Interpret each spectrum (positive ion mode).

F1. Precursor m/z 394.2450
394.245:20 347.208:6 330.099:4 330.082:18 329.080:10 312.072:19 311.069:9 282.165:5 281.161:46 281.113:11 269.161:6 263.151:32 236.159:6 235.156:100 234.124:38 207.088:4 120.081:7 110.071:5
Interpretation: Fragments with one fitting formula: 120.081 C8H10N+. Formula: undetermined. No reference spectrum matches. It comes off at 146 s.

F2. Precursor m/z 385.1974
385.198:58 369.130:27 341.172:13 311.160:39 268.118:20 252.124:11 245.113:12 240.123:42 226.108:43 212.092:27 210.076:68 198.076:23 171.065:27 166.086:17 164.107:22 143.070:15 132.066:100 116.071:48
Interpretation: Ion formula probably C18H29N2O7+. It comes off at 147 s.
Annotated peaks: 116.071 C5H10NO2+; 132.066 C5H10NO3+; 143.070 C7H11O3+; 164.107 C10H14NO+; 166.086 C9H12NO2+; 171.065 C8H11O4+; 198.076 C9H12NO4+; 210.076 C10H12NO4+; 212.092 C10H14NO4+; 226.108 C11H16NO4+; 240.123 C12H18NO4+; 245.113 C10H17N2O5+; 252.124 C13H18NO4+; 268.118 C13H18NO5+; 311.160 C15H23N2O5+ (loss of C3H6O2); 341.172 C16H25N2O6+ (loss of C2H4O); 385.198 C18H29N2O7+ (precursor)

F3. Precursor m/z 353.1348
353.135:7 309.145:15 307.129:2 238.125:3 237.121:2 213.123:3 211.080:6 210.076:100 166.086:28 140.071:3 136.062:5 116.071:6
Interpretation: Likely formula C16H20N2O7 ([M+H]+, ion C16H21N2O7+). This scan alone may not settle the call. It comes off at 148 s.
Structure candidates for C16H20N2O7 [M+H]+, most likely first: 0.10 O=C(O)CCC(=O)NC(CO)C(=O)NC(Cc1ccccc1)C(=O)O (in silico); 0.03 NC(COC(=O)CCC(=O)O)C(=O)NC(Cc1ccccc1)C(=O)O (in silico); 0.87 not listed
Annotated peaks: 116.071 C5H10NO2+; 166.086 C9H12NO2+; 210.076 C10H12NO4+; 309.145 C15H21N2O5+ (loss of CO2); 353.135 C16H21N2O7+ (precursor)

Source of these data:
Source: Pseudomonas sp. GM74
Mass spectrometer: Q Exactive
Preparation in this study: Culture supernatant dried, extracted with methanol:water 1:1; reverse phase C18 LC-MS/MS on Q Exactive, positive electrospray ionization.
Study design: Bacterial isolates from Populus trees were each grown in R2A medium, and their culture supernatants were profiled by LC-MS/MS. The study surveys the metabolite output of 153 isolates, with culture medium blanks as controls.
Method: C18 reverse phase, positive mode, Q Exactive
Extract: methanol-water (1:1)
Material: culture supernatant
Strain: Pseudomonas sp. GM74
Medium: R2A
Study: Populus trees 153 microbial isolates
Tags: Populus tree, Plant-microbiome
MassIVE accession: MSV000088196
